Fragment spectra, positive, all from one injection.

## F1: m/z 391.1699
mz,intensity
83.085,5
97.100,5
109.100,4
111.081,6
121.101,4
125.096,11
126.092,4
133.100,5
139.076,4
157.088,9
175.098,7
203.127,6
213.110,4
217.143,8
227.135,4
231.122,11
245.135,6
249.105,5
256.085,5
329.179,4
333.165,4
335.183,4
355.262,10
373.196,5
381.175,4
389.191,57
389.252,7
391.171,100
Fragments with one fitting formula: 97.100 C7H13+, 83.085 C6H11+. Elutes at 261 s.

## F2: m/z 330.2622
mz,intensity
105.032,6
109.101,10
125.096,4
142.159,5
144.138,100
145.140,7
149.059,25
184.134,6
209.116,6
Main product ions: 149.059 C9H9O2+, 144.138 C8H18NO+, 109.101 C8H13+. Best ion formula, uncertain: C18H36NO4+. Elutes at 263 s.

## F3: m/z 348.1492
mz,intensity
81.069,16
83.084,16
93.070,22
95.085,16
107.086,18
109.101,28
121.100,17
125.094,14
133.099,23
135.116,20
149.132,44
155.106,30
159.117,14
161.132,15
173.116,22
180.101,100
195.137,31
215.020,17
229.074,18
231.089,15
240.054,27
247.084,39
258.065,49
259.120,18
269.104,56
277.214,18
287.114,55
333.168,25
Fragments with one fitting formula: 83.084 C6H11+. Elutes at 278 s.

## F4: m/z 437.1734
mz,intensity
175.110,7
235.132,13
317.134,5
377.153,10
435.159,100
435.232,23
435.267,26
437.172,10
Neutral losses: C2H4O2 to 377.153. Fragments: 377.153 C18H26NaO7+, 317.134 C16H22NaO5+, 175.110 C10H16NaO+. Best ion formula, uncertain: C20H30NaO9+. Elutes at 284 s.

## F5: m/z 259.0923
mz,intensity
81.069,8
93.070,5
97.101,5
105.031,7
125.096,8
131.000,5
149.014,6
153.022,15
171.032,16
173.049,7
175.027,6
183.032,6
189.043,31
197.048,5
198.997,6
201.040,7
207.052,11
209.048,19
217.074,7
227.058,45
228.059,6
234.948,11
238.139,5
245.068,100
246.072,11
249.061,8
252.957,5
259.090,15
Likely metal adduct ion. Elutes at 287 s.

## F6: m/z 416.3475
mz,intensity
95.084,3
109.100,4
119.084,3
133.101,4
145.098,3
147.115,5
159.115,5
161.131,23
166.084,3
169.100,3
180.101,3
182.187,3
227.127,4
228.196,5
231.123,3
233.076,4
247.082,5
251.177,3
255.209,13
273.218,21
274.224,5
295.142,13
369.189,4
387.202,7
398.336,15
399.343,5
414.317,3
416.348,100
Neutral losses: H2O to 398.336. Composition C27H46NO2+; not identified further. This scan alone may not settle the call. Elutes at 300 s.

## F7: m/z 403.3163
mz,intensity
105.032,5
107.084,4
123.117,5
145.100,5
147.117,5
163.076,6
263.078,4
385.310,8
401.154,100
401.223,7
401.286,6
Best ion formula, uncertain: C26H43O3+. This scan alone may not settle the call. Much of the strong signal is not assigned to this ion. Elutes at 307 s.

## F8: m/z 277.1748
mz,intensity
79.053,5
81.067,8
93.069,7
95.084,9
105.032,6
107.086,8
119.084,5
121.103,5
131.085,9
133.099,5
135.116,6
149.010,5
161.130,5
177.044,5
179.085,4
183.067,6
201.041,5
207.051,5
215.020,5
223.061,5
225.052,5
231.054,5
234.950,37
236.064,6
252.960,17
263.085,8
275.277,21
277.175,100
Best ion formula, uncertain: C15H26NaO3+. This scan alone may not settle the call. Elutes at 314 s.

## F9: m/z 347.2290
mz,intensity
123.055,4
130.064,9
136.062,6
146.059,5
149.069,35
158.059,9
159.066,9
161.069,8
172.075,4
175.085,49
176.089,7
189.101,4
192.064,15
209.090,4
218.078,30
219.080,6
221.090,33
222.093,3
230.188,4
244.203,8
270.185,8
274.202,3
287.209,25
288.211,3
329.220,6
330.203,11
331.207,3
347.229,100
Neutral losses: NH3 to 330.203, H2O to 329.220, C2H4O2 to 287.209. Best ion formula, uncertain: C20H31N2O3+. This scan alone may not settle the call. Elutes at 315 s.

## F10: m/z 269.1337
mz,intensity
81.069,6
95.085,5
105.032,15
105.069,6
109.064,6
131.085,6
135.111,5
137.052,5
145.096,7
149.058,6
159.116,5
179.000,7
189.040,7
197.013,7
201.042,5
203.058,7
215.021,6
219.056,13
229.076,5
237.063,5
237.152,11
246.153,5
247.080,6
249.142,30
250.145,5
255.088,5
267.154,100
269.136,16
Fragments with one fitting formula: 145.096 C6H13N2O2+, 135.111 C5H15N2O2+. Elutes at 322 s.

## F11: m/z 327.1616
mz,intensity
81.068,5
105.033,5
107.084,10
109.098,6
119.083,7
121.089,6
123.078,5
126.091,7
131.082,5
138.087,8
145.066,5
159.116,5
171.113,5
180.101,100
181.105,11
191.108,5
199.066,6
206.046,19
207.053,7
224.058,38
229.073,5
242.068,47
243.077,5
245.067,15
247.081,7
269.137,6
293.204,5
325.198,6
Best ion formula, uncertain: C20H23O4+. The call may need more than this one scan. Much of the strong signal is not assigned to this ion. Elutes at 322 s.

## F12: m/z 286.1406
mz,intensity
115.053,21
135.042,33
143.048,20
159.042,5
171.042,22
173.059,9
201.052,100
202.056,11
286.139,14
Composition C17H20NO3+; not identified further. This scan alone may not settle the call. Much of the strong signal is not assigned to this ion. Elutes at 328 s.

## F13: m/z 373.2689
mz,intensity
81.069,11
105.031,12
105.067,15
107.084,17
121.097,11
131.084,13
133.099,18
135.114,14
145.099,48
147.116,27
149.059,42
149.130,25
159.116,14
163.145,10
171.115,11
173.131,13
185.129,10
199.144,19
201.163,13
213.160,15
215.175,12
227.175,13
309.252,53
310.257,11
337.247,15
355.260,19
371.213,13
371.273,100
Neutral losses: H2O to 355.260, 2 H2O to 337.247, CH2O2 + H2O to 309.252. Elutes at 339 s.

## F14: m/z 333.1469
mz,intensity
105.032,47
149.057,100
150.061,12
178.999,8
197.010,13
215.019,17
Candidate ion formulas, none certain: C17H21N2O5+ 0.13. Elutes at 361 s.

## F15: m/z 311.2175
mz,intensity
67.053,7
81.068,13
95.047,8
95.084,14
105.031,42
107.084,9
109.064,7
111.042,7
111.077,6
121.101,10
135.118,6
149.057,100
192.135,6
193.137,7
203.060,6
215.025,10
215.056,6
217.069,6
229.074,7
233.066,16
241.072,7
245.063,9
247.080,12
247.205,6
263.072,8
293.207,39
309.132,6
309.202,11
Neutral losses: H2O to 293.207. Fragments with one fitting formula: 135.118 C10H15+. Elutes at 376 s.

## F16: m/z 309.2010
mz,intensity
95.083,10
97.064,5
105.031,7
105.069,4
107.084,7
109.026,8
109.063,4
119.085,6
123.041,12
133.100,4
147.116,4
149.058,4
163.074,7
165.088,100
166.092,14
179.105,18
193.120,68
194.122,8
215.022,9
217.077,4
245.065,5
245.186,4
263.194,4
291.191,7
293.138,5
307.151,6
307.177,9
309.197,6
Candidate ion formulas, none certain: C13H29N2O6+ 0.22. Elutes at 384 s.

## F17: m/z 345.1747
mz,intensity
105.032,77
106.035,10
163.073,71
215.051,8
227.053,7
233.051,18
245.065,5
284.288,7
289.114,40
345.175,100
Neutral losses: C4H8 to 289.114. Candidate ion formulas, none certain: C18H25N4OS+ 0.13. Elutes at 387 s.

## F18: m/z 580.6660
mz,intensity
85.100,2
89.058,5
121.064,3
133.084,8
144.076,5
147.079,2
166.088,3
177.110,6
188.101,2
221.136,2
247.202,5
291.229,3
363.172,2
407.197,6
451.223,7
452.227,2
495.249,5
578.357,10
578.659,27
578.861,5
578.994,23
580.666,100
Fragments with one fitting formula: 89.058 C4H9O2+, 85.100 C6H13+. Elutes at 410 s.

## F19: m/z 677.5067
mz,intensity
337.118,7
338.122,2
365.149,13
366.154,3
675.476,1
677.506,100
Candidate ion formulas, none certain: C37H70N2NaO7+ 0.09. Elutes at 462 s.

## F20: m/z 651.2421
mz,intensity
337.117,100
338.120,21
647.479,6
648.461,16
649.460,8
Candidate ion formulas, none certain: C35H39O12+ 0.16. Elutes at 476 s.

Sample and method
Species: Homo sapiens
Acquired on: impact
Study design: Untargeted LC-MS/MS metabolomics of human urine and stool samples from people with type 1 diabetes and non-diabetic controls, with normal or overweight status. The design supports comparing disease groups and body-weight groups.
Sample: method: C18 RP-UHPLC, positive mode, Bruker Maxis Impact; material: Urine
Title: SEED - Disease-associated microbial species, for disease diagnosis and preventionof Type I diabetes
